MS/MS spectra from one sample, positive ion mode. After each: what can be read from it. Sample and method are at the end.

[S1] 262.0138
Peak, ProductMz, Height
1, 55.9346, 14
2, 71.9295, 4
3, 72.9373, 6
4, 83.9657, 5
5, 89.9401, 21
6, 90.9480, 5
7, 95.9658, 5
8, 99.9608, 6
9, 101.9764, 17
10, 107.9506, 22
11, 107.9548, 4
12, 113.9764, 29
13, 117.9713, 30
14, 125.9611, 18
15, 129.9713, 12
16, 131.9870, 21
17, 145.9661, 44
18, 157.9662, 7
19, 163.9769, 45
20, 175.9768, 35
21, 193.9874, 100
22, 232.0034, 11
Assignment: Reads as inorganic or metal-containing ion. Estimated probability 0.80. It comes off at 4.2 min.

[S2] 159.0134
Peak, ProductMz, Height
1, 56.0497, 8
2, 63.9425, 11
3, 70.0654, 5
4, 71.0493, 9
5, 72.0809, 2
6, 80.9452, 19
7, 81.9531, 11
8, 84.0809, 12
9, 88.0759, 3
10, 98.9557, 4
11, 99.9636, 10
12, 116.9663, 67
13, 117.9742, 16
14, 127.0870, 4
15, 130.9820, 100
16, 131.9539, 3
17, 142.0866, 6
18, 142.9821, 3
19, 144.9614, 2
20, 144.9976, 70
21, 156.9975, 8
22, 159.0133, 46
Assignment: Reads as inorganic or metal-containing ion. Estimated probability 0.80. It comes off at 4.2 min.

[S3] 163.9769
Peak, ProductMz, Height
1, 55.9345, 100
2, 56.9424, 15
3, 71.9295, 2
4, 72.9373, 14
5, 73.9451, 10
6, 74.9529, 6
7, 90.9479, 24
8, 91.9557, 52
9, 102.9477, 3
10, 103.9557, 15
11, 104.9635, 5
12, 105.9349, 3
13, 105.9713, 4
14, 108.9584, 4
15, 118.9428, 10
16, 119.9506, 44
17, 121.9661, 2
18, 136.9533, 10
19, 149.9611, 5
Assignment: Reads as inorganic or metal-containing ion. Estimated probability 0.80. It comes off at 4.2 min.

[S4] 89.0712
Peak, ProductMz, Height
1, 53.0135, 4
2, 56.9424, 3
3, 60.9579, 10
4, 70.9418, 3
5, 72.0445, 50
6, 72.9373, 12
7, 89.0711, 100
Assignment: Ion C3H9N2O+, likely [M+H]+ of C3H8N2O; structure open. Estimated probability 0.81. It comes off at 4.2 min.
Peaks:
72.0445: C3H6NO+
89.0711: C3H9N2O+ (precursor)
Chance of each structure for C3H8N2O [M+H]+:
0.15 1,1-Dimethylurea, CN(C)C(N)=O
0.08 ethylurea, CCNC(N)=O
0.06 alaninamide, CC(N)C(N)=O
0.05 beta-alaninamide, NCCC(N)=O
0.66 not listed

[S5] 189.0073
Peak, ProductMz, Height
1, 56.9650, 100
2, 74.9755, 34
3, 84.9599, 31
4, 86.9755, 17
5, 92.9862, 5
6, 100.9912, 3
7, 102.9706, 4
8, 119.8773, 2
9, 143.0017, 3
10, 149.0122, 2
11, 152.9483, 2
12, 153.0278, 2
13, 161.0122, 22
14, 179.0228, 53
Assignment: Reads as inorganic or metal-containing ion. Estimated probability 0.80. It comes off at 4.2 min.

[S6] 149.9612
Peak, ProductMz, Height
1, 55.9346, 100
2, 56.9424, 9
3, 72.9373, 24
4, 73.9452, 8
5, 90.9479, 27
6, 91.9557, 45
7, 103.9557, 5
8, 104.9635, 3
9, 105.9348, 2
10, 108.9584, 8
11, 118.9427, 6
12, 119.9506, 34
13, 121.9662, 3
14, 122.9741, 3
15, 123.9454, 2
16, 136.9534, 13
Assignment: Reads as inorganic or metal-containing ion. Estimated probability 0.80. It comes off at 4.2 min.

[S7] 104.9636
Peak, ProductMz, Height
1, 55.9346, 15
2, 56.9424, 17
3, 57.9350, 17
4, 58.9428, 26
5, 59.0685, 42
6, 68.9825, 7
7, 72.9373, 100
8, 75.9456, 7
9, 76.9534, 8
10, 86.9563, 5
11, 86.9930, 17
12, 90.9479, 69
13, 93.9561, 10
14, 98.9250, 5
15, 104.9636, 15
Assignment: Reads as inorganic or metal-containing ion. Estimated probability 0.80. It comes off at 4.2 min.

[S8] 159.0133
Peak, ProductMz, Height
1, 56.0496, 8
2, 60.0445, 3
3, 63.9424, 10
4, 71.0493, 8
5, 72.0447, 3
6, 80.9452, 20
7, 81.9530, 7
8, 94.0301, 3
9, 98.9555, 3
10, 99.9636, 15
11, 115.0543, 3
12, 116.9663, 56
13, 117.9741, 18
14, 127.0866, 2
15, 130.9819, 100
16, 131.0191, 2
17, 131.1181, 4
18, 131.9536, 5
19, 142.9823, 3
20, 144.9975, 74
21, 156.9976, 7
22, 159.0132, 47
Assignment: Reads as inorganic or metal-containing ion. Estimated probability 0.80. It comes off at 4.2 min.

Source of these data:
Source: Mus musculus
Mass spectrometer: Orbitrap ID-X
Preparation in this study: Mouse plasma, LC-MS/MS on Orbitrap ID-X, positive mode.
Sample: time: 6 h; method: positive mode, Orbitrap ID-X; treatment: Daboia russelii venom; material: plasma
Project: Snake Metabolomics bothrops Daboia
